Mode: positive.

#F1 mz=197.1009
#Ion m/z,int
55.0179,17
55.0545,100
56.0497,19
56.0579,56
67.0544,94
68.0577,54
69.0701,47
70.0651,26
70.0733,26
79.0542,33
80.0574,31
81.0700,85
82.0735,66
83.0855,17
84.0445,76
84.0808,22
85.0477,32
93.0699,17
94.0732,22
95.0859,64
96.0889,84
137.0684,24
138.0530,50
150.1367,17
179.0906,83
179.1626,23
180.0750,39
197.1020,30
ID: Tentatively Arginine, NC(N)=NCCCC(N)C(=O)O (C6H14N4O2, [M+Na]+). Class: Carboxylic acids and derivatives. This ion alone may not settle the call. (p = 0.65) The spectrum may be mixed. RT = 9.5 min CE 57.
Peak formulas, by exact mass: 55.0179: C3H3O+; 55.0545: C4H7+; 56.0497: C3H6N+; 70.0651: C4H8N+; 84.0445: C4H6NO+; 84.0808: C5H10N+; 137.0684: C5H10N2NaO+; 138.0530: C5H9NNaO2+; 179.0906: C6H12N4NaO+; 180.0750: C6H11N3NaO2+; 197.1020: precursor

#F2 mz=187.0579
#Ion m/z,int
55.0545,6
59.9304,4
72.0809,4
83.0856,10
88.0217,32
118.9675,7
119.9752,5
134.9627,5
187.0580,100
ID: Tentative composition C6H12NaO5+. The call may need more than this one scan. RT = 7.3 min CE 57.

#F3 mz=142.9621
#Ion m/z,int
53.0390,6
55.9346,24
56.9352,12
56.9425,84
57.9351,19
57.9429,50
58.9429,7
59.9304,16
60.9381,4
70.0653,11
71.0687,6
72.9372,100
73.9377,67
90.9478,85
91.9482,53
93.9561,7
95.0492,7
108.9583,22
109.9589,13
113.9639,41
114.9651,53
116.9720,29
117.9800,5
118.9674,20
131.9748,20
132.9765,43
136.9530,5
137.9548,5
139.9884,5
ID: Reads as inorganic or metal-containing ion. (p = 0.80) The spectrum may be mixed. RT = 3.0 min CE 57.

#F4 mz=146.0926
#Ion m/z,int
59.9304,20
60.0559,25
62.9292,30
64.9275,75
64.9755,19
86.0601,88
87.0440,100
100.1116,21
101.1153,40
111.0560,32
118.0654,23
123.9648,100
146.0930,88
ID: Ion formula C5H12N3O2+; adduct and structure open. A better scan would help confirm this. The spectrum may be mixed. RT = 7.5 min CE 57.

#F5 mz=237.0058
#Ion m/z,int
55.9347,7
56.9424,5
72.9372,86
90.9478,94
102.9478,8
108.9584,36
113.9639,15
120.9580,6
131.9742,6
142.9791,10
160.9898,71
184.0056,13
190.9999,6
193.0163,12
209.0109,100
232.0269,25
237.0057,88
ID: Reads as inorganic or metal-containing ion. (p = 0.80). RT = 3.4 min CE 57.

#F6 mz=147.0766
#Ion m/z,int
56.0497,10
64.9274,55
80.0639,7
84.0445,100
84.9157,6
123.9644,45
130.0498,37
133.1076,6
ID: [M+H]+ of C5H10N2O3, probably Glutamine, NC(=O)CCC(N)C(=O)O. Class: Carboxylic acids and derivatives. A better scan would help confirm this. (p = 0.76). RT = 8.5 min CE 57.
Structure candidates for C5H10N2O3 [M+H]+, most likely first: Glutamine, NC(=O)CCC(N)C(=O)O (76%); not listed (24%)
Peak formulas, by exact mass: 56.0497: C3H6N+; 84.0445: C4H6NO+; 130.0498: C5H8NO3+

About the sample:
Study organism: Eggerthella lenta
Instrument: Thermo Q Exactive HF hybrid Orbitrap
Run details: time point: TP4; time: 56; material: Bacterial culture supernatant; arg group: R; sample: R_c_TP4i_1; chromatography: HILIC; ACQUITY UPLC BEH Amide (150 x 2.1mm,1.7um)
Data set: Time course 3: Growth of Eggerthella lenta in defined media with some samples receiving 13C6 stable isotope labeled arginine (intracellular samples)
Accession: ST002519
